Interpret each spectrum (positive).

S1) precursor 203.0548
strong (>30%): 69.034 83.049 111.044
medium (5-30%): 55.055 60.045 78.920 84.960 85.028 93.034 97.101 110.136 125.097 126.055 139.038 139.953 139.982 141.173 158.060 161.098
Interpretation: Best ion formula, uncertain: C8H11O6+. This spectrum alone may not be enough to confirm it. Retention time: 11.8 min.
Peak formulas, by exact mass: 111.044: C6H7O2+ (C2H4O4 lost); 93.034: C6H5O+ (C2H6O5 lost); 85.028: C4H5O2+ (C4H6O4 lost); 83.049: C5H7O+ (C3H4O5 lost); 69.034: C4H5O+ (C4H6O5 lost); 55.055: C4H7+ (C4H4O6 lost)

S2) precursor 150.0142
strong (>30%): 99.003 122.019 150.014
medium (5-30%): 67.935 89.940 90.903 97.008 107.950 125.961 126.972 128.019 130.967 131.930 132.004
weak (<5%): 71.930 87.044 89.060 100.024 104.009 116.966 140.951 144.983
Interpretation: Precursor loses H2O to 132.004, CO to 122.019. No confident formula. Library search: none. Retention time: 11.9 min.

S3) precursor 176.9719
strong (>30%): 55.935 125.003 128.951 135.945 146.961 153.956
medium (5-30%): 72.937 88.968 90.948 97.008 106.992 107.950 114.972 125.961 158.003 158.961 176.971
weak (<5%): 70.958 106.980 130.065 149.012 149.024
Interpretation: Reads as inorganic or metal-containing ion. Retention time: 11.8 min.

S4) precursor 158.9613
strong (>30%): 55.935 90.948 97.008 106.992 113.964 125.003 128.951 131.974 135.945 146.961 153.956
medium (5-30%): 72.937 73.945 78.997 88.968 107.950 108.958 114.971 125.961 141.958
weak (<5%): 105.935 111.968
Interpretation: Reads as inorganic or metal-containing ion. Retention time: 11.8 min.

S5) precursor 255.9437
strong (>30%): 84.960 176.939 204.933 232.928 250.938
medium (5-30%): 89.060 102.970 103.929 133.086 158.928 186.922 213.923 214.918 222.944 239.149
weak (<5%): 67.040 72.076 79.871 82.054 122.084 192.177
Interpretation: Reads as inorganic or metal-containing ion. Retention time: 11.8 min.

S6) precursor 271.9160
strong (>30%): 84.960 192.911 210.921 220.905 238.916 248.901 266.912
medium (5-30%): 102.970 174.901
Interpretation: Reads as inorganic or metal-containing ion. Retention time: 12.0 min.

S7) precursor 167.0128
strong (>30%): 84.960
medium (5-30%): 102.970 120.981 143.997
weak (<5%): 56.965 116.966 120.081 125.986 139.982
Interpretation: Reads as inorganic or metal-containing ion. Retention time: 11.9 min.

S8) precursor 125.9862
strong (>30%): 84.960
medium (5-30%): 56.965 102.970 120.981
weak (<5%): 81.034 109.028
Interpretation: Reads as calcium adduct ion (CaC3H4NO2+). Retention time: 11.9 min.

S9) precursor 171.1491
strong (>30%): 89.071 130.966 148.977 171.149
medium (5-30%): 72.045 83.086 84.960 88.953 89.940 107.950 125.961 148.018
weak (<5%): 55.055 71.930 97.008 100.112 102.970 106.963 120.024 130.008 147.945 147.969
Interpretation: Best ion formula, uncertain: C9H19N2O+. Much of the strong signal is not assigned to this ion. Retention time: 11.8 min.

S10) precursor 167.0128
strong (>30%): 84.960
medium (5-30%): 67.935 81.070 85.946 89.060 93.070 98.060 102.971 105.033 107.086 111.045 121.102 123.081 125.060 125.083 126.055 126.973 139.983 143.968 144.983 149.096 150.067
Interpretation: Reads as inorganic or metal-containing ion. A better scan would help confirm this. Retention time: 12.0 min.

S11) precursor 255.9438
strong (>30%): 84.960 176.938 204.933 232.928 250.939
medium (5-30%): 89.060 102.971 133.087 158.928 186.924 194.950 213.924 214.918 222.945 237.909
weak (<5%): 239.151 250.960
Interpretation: Reads as inorganic or metal-containing ion. Retention time: 12.0 min.

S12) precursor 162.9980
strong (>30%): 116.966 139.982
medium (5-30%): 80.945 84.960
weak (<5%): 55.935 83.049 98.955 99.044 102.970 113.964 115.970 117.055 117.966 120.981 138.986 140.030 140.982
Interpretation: Reads as inorganic or metal-containing ion. Retention time: 11.8 min.

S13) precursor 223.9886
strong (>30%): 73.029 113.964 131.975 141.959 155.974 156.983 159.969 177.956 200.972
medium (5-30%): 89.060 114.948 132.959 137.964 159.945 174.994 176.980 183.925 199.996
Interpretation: Reads as inorganic or metal-containing ion. Retention time: 11.9 min.

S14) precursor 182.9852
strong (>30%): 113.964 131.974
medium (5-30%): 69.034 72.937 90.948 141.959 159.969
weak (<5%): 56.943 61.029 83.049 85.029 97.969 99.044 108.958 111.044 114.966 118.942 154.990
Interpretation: Reads as inorganic or metal-containing ion. Retention time: 12.0 min.

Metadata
MS platform: Q Exactive
Study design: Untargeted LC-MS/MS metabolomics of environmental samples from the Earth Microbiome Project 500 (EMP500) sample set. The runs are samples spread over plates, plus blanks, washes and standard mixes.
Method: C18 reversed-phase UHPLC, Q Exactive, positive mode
Run type: blank
Dataset: EMP 500 Metabolomics
